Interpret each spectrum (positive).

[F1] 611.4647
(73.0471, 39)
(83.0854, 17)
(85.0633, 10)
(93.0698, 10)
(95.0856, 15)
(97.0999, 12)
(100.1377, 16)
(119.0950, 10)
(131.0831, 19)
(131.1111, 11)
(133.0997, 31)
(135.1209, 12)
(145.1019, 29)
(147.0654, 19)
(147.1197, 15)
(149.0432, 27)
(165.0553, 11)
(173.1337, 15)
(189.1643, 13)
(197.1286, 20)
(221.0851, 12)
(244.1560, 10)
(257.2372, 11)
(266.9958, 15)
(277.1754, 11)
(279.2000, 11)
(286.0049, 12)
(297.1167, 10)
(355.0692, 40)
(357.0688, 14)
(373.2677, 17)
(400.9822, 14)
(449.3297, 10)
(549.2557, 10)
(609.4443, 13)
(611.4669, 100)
Tentative composition C39H63O5+. Much of the strong signal is not assigned to this ion. Elutes at 1577 s.

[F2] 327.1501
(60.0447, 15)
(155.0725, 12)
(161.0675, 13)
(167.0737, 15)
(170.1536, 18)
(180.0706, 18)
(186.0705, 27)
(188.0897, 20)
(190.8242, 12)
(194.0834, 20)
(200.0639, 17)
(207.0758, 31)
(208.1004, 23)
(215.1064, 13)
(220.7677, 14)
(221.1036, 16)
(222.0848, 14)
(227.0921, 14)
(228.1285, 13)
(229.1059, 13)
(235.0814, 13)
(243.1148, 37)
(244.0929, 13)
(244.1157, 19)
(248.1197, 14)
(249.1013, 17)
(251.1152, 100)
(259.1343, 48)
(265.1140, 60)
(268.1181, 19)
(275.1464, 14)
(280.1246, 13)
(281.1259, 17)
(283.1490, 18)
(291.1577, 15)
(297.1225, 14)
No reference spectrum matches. No formula scored well. Small ions: 170.1536 C10H20NO+, 60.0447 C2H6NO+. Elutes at 1621 s.

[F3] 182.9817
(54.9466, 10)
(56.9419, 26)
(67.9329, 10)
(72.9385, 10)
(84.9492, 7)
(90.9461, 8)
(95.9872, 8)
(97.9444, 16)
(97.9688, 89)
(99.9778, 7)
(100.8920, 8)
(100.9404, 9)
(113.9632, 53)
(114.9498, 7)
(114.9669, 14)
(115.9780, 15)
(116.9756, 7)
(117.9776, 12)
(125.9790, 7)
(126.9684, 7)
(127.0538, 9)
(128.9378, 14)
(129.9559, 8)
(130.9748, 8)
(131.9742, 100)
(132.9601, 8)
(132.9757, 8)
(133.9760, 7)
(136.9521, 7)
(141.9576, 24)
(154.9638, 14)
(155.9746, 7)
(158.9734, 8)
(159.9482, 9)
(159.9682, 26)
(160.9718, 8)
Reads as inorganic or metal-containing ion. Elutes at 1659 s.

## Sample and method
Acquired on: Bruker Daltonics maXis series
Sample metadata: run type: pooled QC; method: concentrated injection, positive mode
Title: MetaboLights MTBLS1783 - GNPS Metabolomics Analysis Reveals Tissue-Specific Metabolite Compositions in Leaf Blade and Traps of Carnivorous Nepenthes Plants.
